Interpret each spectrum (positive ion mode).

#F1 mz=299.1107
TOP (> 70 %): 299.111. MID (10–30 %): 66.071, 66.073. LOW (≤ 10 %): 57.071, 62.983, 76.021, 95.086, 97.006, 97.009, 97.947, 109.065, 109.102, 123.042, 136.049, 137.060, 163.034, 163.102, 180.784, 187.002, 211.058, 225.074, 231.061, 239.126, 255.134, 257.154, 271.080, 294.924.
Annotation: Ion formula C12H20NaO7+; adduct and structure open. This scan alone may not settle the call. Eluted at 1029 s. CE 27.5.

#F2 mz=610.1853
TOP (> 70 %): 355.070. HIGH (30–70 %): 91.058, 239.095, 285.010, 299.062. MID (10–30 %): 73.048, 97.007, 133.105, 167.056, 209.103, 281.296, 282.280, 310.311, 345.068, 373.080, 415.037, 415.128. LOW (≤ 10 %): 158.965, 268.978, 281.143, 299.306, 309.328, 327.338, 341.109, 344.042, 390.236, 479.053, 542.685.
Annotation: Reads as siloxane background ion. Eluted at 1030 s. CE 27.5.

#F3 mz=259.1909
TOP (> 70 %): 129.055 [C6H9O3+]. HIGH (30–70 %): 101.060 [C5H9O2+], 111.045 [C6H7O2+], 129.019, 147.066 [C6H11O4+]. MID (10–30 %): 171.102 [C9H15O3+ (C5H12O lost)]. LOW (≤ 10 %): 57.071 [C4H9+], 83.050, 95.086, 97.008, 109.102, 157.123, 167.073, 185.081, 185.118 [C10H17O3+ (C4H10O lost)], 189.113 [C9H17O4+ (C5H10 lost)], 199.149, 203.128, 217.159, 231.160 [C12H23O4+ (C2H4 lost)], 245.175 [C13H25O4+ (CH2 lost)].
Annotation: C14H27O4+; most likely C14H26O4 as [M+H]+. No structure assigned. Likely class: Fatty Acyls. Eluted at 1030 s. CE 27.5.
Ranked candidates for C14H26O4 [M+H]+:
- 0.30 Diisobutyl adipate, CC(C)COC(=O)CCCCC(=O)OCC(C)C
- 0.21 dibutyladipate, CCCCOC(=O)CCCCC(=O)OCCCC
- 0.49 other

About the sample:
Organism: Homo sapiens
Mass spectrometer: Thermo Q Exactive Orbitrap
Sample: strain: TERT-hWA; treatment: adipogenic differentiation cocktail; time: day 19; material: Adipocyte spheroids; extract: ACN phase; method: ACN phase; reversed phase C18; positive mode
Data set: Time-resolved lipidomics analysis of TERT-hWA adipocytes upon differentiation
